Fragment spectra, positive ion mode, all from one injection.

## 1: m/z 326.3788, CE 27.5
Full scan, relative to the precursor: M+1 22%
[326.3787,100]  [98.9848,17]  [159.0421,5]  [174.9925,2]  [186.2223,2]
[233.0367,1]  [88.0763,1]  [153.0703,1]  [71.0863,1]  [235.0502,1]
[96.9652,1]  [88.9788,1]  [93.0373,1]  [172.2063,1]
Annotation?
Best ion formula, uncertain: C22H48N+. tR 20.5 min.

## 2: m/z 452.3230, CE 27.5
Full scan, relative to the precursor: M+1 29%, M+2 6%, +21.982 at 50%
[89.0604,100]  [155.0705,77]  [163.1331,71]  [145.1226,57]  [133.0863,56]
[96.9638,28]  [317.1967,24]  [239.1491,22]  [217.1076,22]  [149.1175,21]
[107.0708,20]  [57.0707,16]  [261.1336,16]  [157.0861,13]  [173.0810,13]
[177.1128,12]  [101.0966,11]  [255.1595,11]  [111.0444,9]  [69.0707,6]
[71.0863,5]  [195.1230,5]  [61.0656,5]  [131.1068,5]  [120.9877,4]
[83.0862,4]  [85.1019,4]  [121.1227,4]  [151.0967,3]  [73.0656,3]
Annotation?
Likely Bis[2-(2-butoxyethoxy)ethyl] hexandioate, CCCCOCCOCCOC(=O)CCCCC(=O)OCCOCCOCCCC (C22H42O8, [M+NH4]+). Confidence 0.72. tR 20.5 min.
Possible structures for C22H42O8 [M+NH4]+ (probability): 0.72 Bis[2-(2-butoxyethoxy)ethyl] hexandioate, CCCCOCCOCCOC(=O)CCCCC(=O)OCCOCCOCCCC | 0.28 not listed

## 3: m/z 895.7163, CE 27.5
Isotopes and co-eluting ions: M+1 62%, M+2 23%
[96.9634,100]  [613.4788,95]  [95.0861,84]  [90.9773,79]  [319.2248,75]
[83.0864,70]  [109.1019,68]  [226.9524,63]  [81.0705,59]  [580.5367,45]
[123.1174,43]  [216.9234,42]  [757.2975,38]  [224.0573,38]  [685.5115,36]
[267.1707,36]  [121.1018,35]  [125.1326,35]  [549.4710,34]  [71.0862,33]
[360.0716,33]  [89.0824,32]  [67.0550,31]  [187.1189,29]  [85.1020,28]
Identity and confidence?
Best ion formula, uncertain: C55H100KO6+. This ion alone may not settle the call. tR 20.5 min.

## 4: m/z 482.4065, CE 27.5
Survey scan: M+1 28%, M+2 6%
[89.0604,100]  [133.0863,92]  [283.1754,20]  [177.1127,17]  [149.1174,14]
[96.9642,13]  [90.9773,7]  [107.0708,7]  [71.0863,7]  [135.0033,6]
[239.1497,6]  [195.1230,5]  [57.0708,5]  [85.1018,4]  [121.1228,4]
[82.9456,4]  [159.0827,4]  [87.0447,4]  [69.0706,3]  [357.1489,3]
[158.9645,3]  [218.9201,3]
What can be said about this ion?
C25H56NO7+; most likely C25H52O7 as [M+NH4]+. No structure assigned. Confidence 0.88. tR 20.5 min.
Possible structures for C25H52O7 [M+NH4]+ (probability): 0.24 CCCCCCCCCCCCCOCCOCCOCCOCCOCCOCCO | 0.08 CCCCCCCCCCCC(C)OCCOCCOCCOCCOCCOCCO (in silico) | 0.68 not listed

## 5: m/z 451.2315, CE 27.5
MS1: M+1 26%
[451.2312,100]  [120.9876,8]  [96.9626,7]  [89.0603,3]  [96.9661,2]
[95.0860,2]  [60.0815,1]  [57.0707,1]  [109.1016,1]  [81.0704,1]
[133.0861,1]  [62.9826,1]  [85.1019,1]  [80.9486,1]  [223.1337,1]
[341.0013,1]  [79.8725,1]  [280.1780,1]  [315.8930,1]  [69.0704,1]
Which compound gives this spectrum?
The ion is C22H36NaO8+. This ion alone may not settle the call. tR 20.5 min.

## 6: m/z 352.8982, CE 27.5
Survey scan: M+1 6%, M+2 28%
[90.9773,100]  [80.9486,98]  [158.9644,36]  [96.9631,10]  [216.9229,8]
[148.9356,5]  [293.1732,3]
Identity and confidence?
Likely inorganic or metal-containing ion. Confidence 0.80. tR 20.6 min.

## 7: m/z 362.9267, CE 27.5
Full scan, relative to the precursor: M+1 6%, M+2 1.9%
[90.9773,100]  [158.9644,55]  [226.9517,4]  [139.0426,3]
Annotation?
Reads as salt cluster ion (C5H5O10Na6+). Confidence 0.94. tR 20.6 min.

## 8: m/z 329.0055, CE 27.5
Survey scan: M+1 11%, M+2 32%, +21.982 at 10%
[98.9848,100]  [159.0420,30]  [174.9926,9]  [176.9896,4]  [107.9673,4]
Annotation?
Best ion formula, uncertain: C9H19Cl3O4P+. The selected precursor is its M+2 isotope peak. tR 20.6 min.

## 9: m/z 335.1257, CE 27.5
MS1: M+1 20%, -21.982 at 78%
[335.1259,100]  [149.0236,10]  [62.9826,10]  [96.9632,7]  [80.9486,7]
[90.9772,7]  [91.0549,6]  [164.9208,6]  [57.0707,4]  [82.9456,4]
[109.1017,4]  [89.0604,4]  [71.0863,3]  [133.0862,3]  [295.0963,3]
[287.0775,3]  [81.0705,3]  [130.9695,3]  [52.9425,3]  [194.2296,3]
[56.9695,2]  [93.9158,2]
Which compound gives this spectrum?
The ion is C19H20NaO4+. This ion alone may not settle the call. tR 20.6 min.

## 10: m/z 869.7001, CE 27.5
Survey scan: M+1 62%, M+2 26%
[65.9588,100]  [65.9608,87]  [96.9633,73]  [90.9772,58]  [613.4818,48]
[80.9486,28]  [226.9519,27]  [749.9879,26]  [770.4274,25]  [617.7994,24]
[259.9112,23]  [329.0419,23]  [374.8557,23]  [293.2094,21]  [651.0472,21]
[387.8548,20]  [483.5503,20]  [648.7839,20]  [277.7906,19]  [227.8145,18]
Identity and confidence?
The ion is C53H98KO6+. This ion alone may not settle the call. Some main peaks are unassigned, so the spectrum may be mixed. tR 20.6 min.

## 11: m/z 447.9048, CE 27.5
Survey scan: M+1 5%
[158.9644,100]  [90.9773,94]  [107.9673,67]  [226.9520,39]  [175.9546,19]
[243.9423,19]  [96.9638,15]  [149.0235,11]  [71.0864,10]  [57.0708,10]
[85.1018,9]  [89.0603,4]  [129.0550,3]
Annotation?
Likely inorganic or metal-containing ion. Confidence 0.80. tR 20.6 min.

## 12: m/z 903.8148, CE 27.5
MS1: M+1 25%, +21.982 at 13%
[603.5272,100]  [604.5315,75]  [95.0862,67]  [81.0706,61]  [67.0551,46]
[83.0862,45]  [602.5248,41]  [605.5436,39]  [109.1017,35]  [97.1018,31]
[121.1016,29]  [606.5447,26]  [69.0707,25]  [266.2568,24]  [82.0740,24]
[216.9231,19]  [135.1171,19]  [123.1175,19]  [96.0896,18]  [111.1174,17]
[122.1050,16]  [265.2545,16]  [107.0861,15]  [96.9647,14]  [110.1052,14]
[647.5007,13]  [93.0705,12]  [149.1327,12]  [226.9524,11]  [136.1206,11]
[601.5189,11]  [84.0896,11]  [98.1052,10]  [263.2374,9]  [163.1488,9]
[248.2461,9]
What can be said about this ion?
The ion is C56H107N2O6+. This ion alone may not settle the call. Confidence 0.97. tR 20.7 min.

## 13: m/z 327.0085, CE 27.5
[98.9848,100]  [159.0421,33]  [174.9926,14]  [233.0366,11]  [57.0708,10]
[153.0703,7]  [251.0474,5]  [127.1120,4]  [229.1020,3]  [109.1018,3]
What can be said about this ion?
Best ion formula, uncertain: C9H19Cl3O4P+. The spectrum may be mixed. tR 20.7 min.

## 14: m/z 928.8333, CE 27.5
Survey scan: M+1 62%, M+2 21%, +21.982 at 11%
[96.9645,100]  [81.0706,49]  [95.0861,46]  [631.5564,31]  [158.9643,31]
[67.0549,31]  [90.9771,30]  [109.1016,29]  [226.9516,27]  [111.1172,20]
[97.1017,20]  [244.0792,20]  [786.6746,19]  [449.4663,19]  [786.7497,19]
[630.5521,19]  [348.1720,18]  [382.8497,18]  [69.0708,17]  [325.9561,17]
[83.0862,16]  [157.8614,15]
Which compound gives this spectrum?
Best ion formula, uncertain: C59H110NO6+. tR 20.7 min.

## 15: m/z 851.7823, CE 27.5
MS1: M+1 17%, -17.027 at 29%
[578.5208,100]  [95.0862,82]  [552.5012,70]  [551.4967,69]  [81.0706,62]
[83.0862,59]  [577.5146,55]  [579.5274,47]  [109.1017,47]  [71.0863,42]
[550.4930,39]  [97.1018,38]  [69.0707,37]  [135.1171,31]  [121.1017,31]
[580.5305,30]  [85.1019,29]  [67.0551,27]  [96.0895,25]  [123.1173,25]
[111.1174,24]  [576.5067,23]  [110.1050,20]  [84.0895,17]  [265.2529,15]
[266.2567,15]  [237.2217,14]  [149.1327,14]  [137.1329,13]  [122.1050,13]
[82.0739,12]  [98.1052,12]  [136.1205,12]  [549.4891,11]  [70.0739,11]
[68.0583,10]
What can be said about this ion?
The ion is C52H103N2O6+. This ion alone may not settle the call. Confidence 0.97. tR 20.7 min.

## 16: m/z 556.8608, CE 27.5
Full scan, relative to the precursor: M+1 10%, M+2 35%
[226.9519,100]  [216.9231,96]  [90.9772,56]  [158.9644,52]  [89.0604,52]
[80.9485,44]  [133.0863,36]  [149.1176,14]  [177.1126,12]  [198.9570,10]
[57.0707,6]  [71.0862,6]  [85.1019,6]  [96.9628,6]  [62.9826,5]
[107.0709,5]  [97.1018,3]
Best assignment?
Likely inorganic or metal-containing ion. Confidence 0.80. tR 20.7 min.

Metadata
Sample origin: Homo sapiens
Acquired on: Thermo Q Exactive Orbitrap
Preparation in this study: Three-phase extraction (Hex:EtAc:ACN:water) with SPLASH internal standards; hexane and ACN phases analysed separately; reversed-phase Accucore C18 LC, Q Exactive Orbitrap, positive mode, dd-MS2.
Study design: Lipid composition of human white adipose tissue from abdominal and gluteal depots was compared in paired samples from healthy donors. Lipids were separated by three-phase extraction into neutral (hexane) and polar (acetonitrile) phases and analysed by LC-MS/MS.
Clinical group: healthy
Extract: acetonitrile phase (polar lipids)
Material: adipose tissue
Run details: chromatography: Reversed phase; Thermo Accucore C18 (150 x 2.1mm,2.6um)
Data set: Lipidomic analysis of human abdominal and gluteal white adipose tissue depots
